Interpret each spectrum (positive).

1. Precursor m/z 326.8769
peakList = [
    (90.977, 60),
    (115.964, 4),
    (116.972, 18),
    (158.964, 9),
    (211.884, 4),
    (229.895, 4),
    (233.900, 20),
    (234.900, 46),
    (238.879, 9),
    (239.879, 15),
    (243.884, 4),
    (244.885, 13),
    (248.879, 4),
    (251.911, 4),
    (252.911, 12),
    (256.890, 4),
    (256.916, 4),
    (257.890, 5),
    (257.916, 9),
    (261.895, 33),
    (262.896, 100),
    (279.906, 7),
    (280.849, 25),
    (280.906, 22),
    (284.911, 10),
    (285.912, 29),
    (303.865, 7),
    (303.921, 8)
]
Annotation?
Likely inorganic or metal-containing ion. Estimated probability 0.65. Elutes at 13.1 min.

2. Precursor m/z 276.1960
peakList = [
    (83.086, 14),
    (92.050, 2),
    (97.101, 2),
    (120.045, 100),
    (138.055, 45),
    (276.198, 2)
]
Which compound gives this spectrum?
Fragments: 138.055 C7H8NO2+, 120.045 C7H6NO+, 83.086 C6H11+. [M+H]+ of C17H25NO2; best candidate, uncertain: Menthyl anthranilate, CC1CCC(C(C)C)C(OC(=O)c2ccccc2N)C1. Class: Prenol lipids. Estimated probability 0.69. Elutes at 11.1 min.
Possible structures for C17H25NO2 [M+H]+ (probability): Menthyl anthranilate, CC1CCC(C(C)C)C(OC(=O)c2ccccc2N)C1: 0.69 | Citronellyl anthranilate, CC(C)=CCCC(C)CCOC(=O)c1ccccc1N: 0.15 | not listed: 0.16

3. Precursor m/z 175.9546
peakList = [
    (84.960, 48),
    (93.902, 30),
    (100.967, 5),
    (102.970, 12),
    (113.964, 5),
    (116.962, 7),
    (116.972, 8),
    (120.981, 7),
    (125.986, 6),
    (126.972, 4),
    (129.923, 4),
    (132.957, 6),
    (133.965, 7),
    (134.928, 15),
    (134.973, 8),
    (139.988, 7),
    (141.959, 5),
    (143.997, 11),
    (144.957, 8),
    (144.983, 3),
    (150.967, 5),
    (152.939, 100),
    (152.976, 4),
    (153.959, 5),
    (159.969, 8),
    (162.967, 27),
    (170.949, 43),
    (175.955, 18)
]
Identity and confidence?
Likely inorganic or metal-containing ion. Estimated probability 0.80. Elutes at 13.1 min.

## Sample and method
Source given for the study: environmental samples
Instrument: Q Exactive
Sample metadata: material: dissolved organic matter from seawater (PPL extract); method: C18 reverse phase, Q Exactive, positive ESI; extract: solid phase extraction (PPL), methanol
Dataset: Lab ETNP 2017 and 2018
